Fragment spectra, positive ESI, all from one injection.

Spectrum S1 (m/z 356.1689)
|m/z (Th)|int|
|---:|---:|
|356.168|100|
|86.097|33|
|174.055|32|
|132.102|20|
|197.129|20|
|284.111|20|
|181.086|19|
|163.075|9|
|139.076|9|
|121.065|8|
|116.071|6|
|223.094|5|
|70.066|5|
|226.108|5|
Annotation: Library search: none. No confident formula. By mass alone: 132.102 C6H14NO2+, 116.071 C5H10NO2+, 86.097 C5H12N+, 70.066 C4H8N+. Often a marker: 86.097 (leucine or isoleucine immonium), 70.066 (proline immonium); isomers are possible. tR 262 s.

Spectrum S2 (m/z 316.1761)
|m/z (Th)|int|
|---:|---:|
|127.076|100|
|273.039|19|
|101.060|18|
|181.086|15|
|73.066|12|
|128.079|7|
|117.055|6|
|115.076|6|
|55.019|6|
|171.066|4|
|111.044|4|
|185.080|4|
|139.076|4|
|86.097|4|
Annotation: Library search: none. Tentative formulas, best first: C15H26NO6+ (score 0.39, explains 77%). By mass alone: 127.076 C7H11O2+, 117.055 C5H9O3+, 115.076 C6H11O2+, 101.060 C5H9O2+, 73.066 C4H9O+, 55.019 C3H3O+. tR 263 s.

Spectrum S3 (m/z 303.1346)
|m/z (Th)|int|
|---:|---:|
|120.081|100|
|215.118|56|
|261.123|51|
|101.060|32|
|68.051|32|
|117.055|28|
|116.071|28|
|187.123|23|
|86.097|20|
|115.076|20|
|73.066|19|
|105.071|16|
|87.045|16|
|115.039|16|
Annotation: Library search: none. Tentative formulas, best first: C16H19N2O4+ (score 0.28, explains 97%). By mass alone: 120.081 C8H10N+, 117.055 C5H9O3+, 116.071 C5H10NO2+, 115.039 C5H7O3+, 105.071 C8H9+, 101.060 C5H9O2+, 87.045 C4H7O2+, 86.097 C5H12N+, 73.066 C4H9O+, 68.051 C4H6N+. Often a marker: 120.081 (phenylalanine immonium), 86.097 (leucine or isoleucine immonium); isomers are possible. tR 264 s.

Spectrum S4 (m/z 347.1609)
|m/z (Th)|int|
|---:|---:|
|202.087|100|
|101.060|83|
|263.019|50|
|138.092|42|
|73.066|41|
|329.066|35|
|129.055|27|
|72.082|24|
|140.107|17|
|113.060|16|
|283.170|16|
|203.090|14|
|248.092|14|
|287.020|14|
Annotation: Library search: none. No confident formula. By mass alone: 140.107 C8H14NO+, 129.055 C6H9O3+, 113.060 C6H9O2+, 101.060 C5H9O2+, 73.066 C4H9O+, 72.082 C4H10N+. tR 265 s.

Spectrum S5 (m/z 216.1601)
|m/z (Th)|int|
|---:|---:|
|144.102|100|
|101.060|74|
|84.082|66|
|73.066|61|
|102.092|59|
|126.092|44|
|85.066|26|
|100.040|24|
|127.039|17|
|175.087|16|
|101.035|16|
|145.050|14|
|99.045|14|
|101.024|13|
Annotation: Likely formula C11H21NO3 ([M+H]+, ion C11H22NO3+). tR 265 s.
Fragment ions: 73.066 = C4H9O+ (C7H13NO2 lost) | 84.082 = C5H10N+ (C6H12O3 lost) | 85.066 = C5H9O+ (C6H13NO2 lost) | 99.045 = C5H7O2+ (C6H15NO lost) | 100.040 = C4H6NO2+ (C7H16O lost) | 101.024 = C4H5O3+ (C7H17N lost) | 101.060 = C5H9O2+ (C6H13NO lost) | 102.092 = C5H12NO+ (C6H10O2 lost) | 126.092 = C7H12NO+ (C4H10O2 lost) | 144.102 = C7H14NO2+ (C4H8O lost)

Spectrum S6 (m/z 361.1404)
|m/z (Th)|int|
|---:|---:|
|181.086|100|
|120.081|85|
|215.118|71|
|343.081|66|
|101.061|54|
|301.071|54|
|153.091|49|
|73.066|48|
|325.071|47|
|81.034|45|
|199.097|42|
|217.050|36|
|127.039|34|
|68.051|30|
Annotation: Ion formula probably C18H21N2O6+. This spectrum alone may not be enough to confirm it. tR 265 s.
Fragment ions: 68.051 = C4H6N+ | 73.066 = C4H9O+ | 81.034 = C5H5O+ | 101.061 = C5H9O2+ | 120.081 = C8H10N+ | 127.039 = C6H7O3+ | 153.091 = C9H13O2+ | 181.086 = C10H13O3+ (C8H8N2O3 lost) | 199.097 = C10H15O4+ (C8H6N2O2 lost) | 215.118 = C13H15N2O+ (C5H6O5 lost) | 217.050 = C12H9O4+ (C6H12N2O2 lost) | 301.071 = C16H13O6+ (C2H8N2 lost)

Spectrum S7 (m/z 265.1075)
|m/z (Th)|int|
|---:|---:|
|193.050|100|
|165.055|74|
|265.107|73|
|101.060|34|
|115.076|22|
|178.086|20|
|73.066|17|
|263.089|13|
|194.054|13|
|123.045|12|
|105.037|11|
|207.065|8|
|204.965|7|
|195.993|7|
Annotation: Ion formula probably C14H17O5+. tR 266 s.
Fragment ions: 73.066 = C4H9O+ (C10H8O4 lost) | 101.060 = C5H9O2+ (C9H8O3 lost) | 115.076 = C6H11O2+ (C8H6O3 lost) | 123.045 = C7H7O2+ (C7H10O3 lost) | 165.055 = C9H9O3+ (C5H8O2 lost) | 193.050 = C10H9O4+ (C4H8O lost) | 207.065 = C11H11O4+ (C3H6O lost) | 265.107 = precursor

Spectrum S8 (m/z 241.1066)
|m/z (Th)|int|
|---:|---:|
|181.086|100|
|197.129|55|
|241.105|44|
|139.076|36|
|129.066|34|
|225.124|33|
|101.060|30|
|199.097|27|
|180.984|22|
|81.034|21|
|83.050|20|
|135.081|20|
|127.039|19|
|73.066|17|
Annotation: Likely formula C12H16O5 ([M+H]+, ion C12H17O5+). tR 266 s.
Fragment ions: 73.066 = C4H9O+ (C8H8O4 lost) | 81.034 = C5H5O+ (C7H12O4 lost) | 83.050 = C5H7O+ (C7H10O4 lost) | 101.060 = C5H9O2+ (C7H8O3 lost) | 127.039 = C6H7O3+ (C6H10O2 lost) | 139.076 = C8H11O2+ (C4H6O3 lost) | 181.086 = C10H13O3+ (C2H4O2 lost) | 199.097 = C10H15O4+ (C2H2O lost)

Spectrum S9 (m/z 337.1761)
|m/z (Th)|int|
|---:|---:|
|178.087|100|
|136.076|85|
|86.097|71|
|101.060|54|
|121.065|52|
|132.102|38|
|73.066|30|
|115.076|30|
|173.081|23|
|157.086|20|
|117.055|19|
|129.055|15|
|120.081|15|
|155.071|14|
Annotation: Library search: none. Tentative formulas, best first: C17H25N2O5+ (score 0.46, explains 94%). By mass alone: 136.076 C8H10NO+, 132.102 C6H14NO2+, 129.055 C6H9O3+, 120.081 C8H10N+, 117.055 C5H9O3+, 115.076 C6H11O2+, 101.060 C5H9O2+, 86.097 C5H12N+, 73.066 C4H9O+. Often a marker: 136.076 (tyrosine immonium), 86.097 (leucine or isoleucine immonium); isomers are possible. tR 267 s.

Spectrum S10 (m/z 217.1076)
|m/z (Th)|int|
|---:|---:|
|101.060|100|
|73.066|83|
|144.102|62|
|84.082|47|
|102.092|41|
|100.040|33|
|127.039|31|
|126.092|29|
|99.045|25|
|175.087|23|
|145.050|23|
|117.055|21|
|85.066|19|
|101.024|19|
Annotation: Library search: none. No confident formula. Neutral losses: C5H8O4 to 85.066. By mass alone: 127.039 C6H7O3+, 126.092 C7H12NO+, 117.055 C5H9O3+, 101.060 C5H9O2+, 101.024 C4H5O3+, 99.045 C5H7O2+, 85.066 C5H9O+, 84.082 C5H10N+, 73.066 C4H9O+. Often a marker: 84.082 (lysine or pipecolate immonium); isomers are possible. tR 267 s.

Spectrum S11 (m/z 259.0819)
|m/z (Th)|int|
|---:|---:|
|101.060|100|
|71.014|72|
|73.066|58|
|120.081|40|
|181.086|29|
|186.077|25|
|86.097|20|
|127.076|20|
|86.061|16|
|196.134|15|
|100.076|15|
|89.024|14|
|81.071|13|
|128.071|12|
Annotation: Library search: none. Tentative formulas, best first: C12H11N4O3+ (score 0.24, explains 66%). By mass alone: 127.076 C7H11O2+, 120.081 C8H10N+, 101.060 C5H9O2+, 100.076 C5H10NO+, 89.024 C3H5O3+, 86.061 C4H8NO+, 81.071 C6H9+, 73.066 C4H9O+, 71.014 C3H3O2+. Often a marker: 120.081 (phenylalanine immonium); isomers are possible. tR 268 s.

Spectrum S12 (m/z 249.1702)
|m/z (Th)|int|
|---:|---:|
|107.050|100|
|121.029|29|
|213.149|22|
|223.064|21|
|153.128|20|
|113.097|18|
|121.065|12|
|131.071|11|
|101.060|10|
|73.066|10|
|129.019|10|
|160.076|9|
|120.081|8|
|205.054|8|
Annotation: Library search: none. Tentative formulas, best first: C12H25O5+ (score 0.52, explains 75%). The first would be C12H24O5 as [M+H]+. Under C12H25O5+: fragments: 213.149 C12H21O3+, 153.128 C10H17O+, 131.071 C6H11O3+, 113.097 C7H13O+, 107.050 C7H7O+, 101.060 C5H9O2+, 73.066 C4H9O+. tR 268 s.

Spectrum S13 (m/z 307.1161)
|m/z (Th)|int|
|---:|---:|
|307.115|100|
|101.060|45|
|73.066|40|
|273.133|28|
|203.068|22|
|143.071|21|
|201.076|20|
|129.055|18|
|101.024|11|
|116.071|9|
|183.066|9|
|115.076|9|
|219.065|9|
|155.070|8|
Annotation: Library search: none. No confident formula. By mass alone: 143.071 C7H11O3+, 116.071 C5H10NO2+, 101.060 C5H9O2+, 101.024 C4H5O3+, 73.066 C4H9O+. tR 269 s.

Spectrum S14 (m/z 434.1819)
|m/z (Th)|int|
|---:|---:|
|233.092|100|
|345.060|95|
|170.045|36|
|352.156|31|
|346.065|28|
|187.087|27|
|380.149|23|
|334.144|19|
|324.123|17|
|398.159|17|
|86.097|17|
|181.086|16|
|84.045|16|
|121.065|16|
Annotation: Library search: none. No confident formula. By mass alone: 86.097 C5H12N+, 84.045 C4H6NO+. Often a marker: 86.097 (leucine or isoleucine immonium), 84.045 (glutamate or glutamine fragment); isomers are possible. tR 270 s.

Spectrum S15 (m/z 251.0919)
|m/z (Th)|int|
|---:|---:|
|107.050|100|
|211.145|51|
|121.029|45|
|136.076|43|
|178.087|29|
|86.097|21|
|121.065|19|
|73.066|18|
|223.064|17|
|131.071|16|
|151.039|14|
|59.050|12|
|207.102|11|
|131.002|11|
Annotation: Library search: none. No confident formula. Neutral losses: CO2 to 207.102. By mass alone: 131.071 C6H11O3+, 107.050 C7H7O+, 86.097 C5H12N+, 73.066 C4H9O+. Often a marker: 86.097 (leucine or isoleucine immonium); isomers are possible. tR 271 s.

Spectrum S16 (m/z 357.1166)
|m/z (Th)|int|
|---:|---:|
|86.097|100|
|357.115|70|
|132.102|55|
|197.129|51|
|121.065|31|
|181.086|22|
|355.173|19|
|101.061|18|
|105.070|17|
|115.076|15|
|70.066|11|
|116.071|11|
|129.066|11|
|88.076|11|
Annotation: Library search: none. No confident formula. Neutral losses: C6H8O6 to 181.086. By mass alone: 132.102 C6H14NO2+, 129.066 C5H9N2O2+, 116.071 C5H10NO2+, 115.076 C6H11O2+, 105.070 C8H9+, 101.061 C5H9O2+, 88.076 C4H10NO+, 86.097 C5H12N+, 70.066 C4H8N+. Often a marker: 86.097 (leucine or isoleucine immonium); isomers are possible. tR 271 s.

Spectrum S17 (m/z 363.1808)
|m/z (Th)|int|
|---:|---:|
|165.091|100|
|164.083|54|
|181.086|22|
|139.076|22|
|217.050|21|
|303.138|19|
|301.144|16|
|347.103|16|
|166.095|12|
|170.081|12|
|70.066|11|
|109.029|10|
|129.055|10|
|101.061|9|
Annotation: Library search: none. No confident formula. By mass alone: 129.055 C6H9O3+, 109.029 C6H5O2+, 101.061 C5H9O2+, 70.066 C4H8N+. tR 272 s.

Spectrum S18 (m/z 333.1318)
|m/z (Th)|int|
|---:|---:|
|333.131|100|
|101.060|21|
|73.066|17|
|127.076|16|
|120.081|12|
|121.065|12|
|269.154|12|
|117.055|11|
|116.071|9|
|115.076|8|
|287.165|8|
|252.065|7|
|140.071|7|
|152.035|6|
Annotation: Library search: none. No confident formula. By mass alone: 127.076 C7H11O2+, 120.081 C8H10N+, 117.055 C5H9O3+, 116.071 C5H10NO2+, 115.076 C6H11O2+, 101.060 C5H9O2+, 73.066 C4H9O+. Often a marker: 120.081 (phenylalanine immonium); isomers are possible. tR 272 s.

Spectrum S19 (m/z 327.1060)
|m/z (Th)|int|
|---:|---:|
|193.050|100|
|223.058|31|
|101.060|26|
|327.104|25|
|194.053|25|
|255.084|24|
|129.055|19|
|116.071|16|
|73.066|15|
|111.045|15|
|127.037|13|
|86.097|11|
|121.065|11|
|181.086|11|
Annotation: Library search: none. No confident formula. By mass alone: 129.055 C6H9O3+, 116.071 C5H10NO2+, 111.045 C6H7O2+, 101.060 C5H9O2+, 86.097 C5H12N+, 73.066 C4H9O+. tR 272 s.

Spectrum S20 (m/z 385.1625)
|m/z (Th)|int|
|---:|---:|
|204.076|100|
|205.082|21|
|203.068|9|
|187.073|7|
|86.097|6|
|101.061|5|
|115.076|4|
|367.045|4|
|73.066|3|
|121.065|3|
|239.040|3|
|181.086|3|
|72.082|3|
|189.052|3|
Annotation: Ion formula probably C20H26NaO6+. tR 272 s.
Fragment ions: 101.061 = C5H9O2+ | 115.076 = C6H11O2+ | 187.073 = C10H12NaO2+ (C10H14O4 lost) | 203.068 = C10H12NaO3+ (C10H14O3 lost) | 204.076 = C10H13NaO3+•

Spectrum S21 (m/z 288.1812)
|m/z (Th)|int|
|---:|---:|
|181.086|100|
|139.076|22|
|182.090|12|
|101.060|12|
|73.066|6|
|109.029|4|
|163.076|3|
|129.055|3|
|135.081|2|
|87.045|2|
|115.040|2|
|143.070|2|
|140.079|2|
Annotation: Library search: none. Tentative formulas, best first: C14H26NO5+ (score 0.17, explains 57%). By mass alone: 101.060 C5H9O2+, 73.066 C4H9O+. tR 273 s.

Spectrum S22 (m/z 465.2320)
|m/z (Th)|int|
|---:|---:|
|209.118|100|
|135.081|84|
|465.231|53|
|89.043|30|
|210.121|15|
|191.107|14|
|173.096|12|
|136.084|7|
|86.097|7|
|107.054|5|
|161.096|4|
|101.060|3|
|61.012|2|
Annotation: Ion formula probably C25H37O6S+. tR 273 s.
Fragment ions: 89.043 = C4H9S+ | 107.054 = C4H11OS+ | 173.096 = C12H13O+ | 191.107 = C12H15O2+ | 209.118 = C12H17O3+ | 465.231 = precursor

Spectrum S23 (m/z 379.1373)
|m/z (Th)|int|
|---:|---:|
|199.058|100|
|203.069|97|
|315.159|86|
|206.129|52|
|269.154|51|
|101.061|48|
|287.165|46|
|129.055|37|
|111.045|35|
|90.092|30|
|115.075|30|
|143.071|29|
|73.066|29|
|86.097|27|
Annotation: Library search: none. No confident formula. By mass alone: 129.055 C6H9O3+, 111.045 C6H7O2+, 101.061 C5H9O2+, 90.092 C4H12NO+, 86.097 C5H12N+, 73.066 C4H9O+. Often a marker: 86.097 (leucine or isoleucine immonium); isomers are possible. tR 274 s.

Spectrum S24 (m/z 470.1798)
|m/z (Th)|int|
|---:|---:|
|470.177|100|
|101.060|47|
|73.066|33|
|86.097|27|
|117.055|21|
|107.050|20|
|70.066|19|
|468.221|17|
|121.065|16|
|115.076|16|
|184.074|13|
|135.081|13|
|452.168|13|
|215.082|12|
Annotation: Ion formula probably C23H29NNaO8+. Another ion of the same compound would help confirm this. tR 274 s.
Fragment ions: 70.066 = C4H8N+ | 73.066 = C4H9O+ | 86.097 = C5H12N+ | 101.060 = C5H9O2+ | 107.050 = C7H7O+ | 115.076 = C6H11O2+ | 117.055 = C5H9O3+ | 184.074 = C10H11NNaO+ | 452.168 = C23H27NNaO7+ (H2O lost) | 470.177 = precursor

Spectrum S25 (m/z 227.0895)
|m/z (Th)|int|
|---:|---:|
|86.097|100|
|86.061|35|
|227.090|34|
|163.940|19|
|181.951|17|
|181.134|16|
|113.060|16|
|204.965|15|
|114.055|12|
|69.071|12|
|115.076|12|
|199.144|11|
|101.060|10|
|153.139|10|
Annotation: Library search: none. No confident formula. By mass alone: 115.076 C6H11O2+, 113.060 C6H9O2+, 101.060 C5H9O2+, 86.061 C4H8NO+, 69.071 C5H9+. tR 275 s.

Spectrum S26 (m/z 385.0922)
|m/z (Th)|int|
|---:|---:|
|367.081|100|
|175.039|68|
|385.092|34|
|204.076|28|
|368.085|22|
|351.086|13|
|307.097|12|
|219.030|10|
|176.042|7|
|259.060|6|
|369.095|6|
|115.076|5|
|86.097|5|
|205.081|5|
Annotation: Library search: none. No confident formula. By mass alone: 115.076 C6H11O2+, 86.097 C5H12N+. tR 275 s.

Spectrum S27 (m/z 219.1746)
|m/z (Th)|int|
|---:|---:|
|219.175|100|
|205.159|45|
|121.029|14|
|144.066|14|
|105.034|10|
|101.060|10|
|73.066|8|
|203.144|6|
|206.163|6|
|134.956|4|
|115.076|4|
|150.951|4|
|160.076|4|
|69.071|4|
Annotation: Ion formula probably C15H23O+. This scan alone may not settle the call. tR 276 s.
Fragment ions: 69.071 = C5H9+ (C10H14O lost) | 73.066 = C4H9O+ (C11H14 lost) | 105.034 = C7H5O+ (C8H18 lost) | 203.144 = C14H19O+ (CH4 lost) | 205.159 = C14H21O+ (CH2 lost) | 219.175 = precursor

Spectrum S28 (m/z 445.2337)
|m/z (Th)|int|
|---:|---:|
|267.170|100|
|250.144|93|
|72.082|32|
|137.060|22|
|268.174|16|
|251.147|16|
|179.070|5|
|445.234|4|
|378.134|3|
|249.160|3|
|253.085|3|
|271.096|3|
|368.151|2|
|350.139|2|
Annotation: [M+H]+ of C24H32N2O6; best candidate, uncertain: JBIR-94, COc1cc(CCC(=O)NCCCCNC(=O)CCc2ccc(O)c(OC)c2)ccc1O. Likely class: Phenols. tR 276 s.
Fragment ions: 72.082 = C4H10N+ | 137.060 = C8H9O2+ | 179.070 = C10H11O3+ | 250.144 = C14H20NO3+ (C10H13NO3 lost) | 267.170 = C14H23N2O3+ (C10H10O3 lost) | 445.234 = precursor
Structure candidates for C24H32N2O6 [M+H]+, most likely first: 69% JBIR-94, COc1cc(CCC(=O)NCCCCNC(=O)CCc2ccc(O)c(OC)c2)ccc1O | 31% something else

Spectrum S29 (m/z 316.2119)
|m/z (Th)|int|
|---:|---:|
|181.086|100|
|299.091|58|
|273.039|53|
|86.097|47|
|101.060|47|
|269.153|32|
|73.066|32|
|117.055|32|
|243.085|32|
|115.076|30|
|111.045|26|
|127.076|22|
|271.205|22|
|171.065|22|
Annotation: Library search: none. No confident formula. By mass alone: 127.076 C7H11O2+, 117.055 C5H9O3+, 115.076 C6H11O2+, 111.045 C6H7O2+, 101.060 C5H9O2+, 86.097 C5H12N+, 73.066 C4H9O+. Often a marker: 86.097 (leucine or isoleucine immonium); isomers are possible. tR 277 s.

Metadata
Organism: Fusarium fujikuroi
Acquired on: Q Exactive
Treatment: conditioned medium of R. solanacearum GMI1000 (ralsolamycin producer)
Medium: low-nitrogen ICI medium (6 mM NH4NO3)
Material: culture extract
Dataset: Fusarium
MassIVE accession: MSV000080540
